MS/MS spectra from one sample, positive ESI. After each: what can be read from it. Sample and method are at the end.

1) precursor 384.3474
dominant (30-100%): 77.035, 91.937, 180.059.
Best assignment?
Ion formula probably C23H46NO3+. The spectrum may be mixed. RT 19.4 min. Collision energy 25.

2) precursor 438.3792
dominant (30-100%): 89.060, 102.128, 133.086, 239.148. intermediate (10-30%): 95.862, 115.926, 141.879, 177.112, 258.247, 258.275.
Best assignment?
Ion formula probably C23H52NO6+. This scan alone may not settle the call. RT 19.4 min. Collision energy 25.

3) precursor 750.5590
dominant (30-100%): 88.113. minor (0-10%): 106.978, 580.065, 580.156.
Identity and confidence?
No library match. Ranked ion formulas (unconfirmed): C47H77NO4P+ 0.15. By mass alone: 88.113 C5H14N+. RT 19.4 min. Collision energy 25.

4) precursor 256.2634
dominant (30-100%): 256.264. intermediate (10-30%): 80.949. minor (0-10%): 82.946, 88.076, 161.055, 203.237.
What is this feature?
Ion formula probably C16H34NO+. RT 19.4 min. Collision energy 25.

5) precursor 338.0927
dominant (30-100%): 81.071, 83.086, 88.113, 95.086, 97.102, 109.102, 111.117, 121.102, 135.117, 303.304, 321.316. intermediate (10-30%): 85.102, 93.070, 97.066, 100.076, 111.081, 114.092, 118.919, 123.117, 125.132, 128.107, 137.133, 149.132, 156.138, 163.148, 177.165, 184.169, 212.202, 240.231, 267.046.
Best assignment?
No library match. No confident formula. By mass alone: 137.133 C10H17+, 135.117 C10H15+, 128.107 C7H14NO+, 123.117 C9H15+, 121.102 C9H13+, 114.092 C6H12NO+, 111.117 C8H15+, 111.081 C7H11O+, 109.102 C8H13+, 100.076 C5H10NO+, 97.102 C7H13+, 97.066 C6H9O+, 95.086 C7H11+, 93.070 C7H9+, 88.113 C5H14N+, 85.102 C6H13+, 83.086 C6H11+, 81.071 C6H9+. The spectrum may be mixed. RT 19.4 min. Collision energy 25.

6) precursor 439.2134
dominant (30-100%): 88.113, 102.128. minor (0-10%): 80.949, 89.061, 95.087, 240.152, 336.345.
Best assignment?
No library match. Ranked ion formulas (unconfirmed): C27H27N4O2+ 0.53. The first would be C27H26N4O2 as [M+H]+. If C27H27N4O2+: fragments: 102.128 C6H16N+, 88.113 C5H14N+. RT 19.4 min. Collision energy 25.

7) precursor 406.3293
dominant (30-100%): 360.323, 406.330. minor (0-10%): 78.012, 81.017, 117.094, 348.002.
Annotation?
Ion formula probably C23H45NNaO3+. This scan alone may not settle the call. RT 19.5 min. Collision energy 25.

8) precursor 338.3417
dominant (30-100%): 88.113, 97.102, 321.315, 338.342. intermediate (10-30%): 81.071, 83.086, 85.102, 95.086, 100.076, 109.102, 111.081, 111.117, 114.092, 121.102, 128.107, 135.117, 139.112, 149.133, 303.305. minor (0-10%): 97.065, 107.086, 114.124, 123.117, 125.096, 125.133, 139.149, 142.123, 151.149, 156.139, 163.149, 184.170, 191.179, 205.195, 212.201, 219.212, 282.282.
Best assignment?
C22H44NO+; most likely C22H43NO as [M+H]+. No structure assigned. RT 19.4 min. Collision energy 25.
Peak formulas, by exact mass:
  81.071 C6H9+
  83.086 C6H11+
  85.102 C6H13+
  88.113 C5H14N+
  95.086 C7H11+
  97.065 C6H9O+
  97.102 C7H13+
  100.076 C5H10NO+
  107.086 C8H11+
  109.102 C8H13+
  111.081 C7H11O+
  111.117 C8H15+
  114.092 C6H12NO+
  121.102 C9H13+
  123.117 C9H15+
  125.096 C8H13O+
  125.133 C9H17+
  128.107 C7H14NO+
  135.117 C10H15+
  139.112 C9H15O+
  139.149 C10H19+
  142.123 C8H16NO+
  149.133 C11H17+
  151.149 C11H19+
  156.139 C9H18NO+
  163.149 C12H19+
  184.170 C11H22NO+
  212.201 C13H26NO+
  303.305 C22H39+ (loss of H2O + NH3)
  338.342 C22H44NO+ precursor

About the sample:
Organism or sample type: Homo sapiens
Mass spectrometer: Thermo Q Exactive Orbitrap
Sample: a blank or control run
This injection: material: renal cancer cells; medium: DMEM with 10% fetal bovine serum; genotype: control shRNA (shNC); strain: RCC4; extract: methanol-chloroform lipid extraction; method: positive ion mode
Title: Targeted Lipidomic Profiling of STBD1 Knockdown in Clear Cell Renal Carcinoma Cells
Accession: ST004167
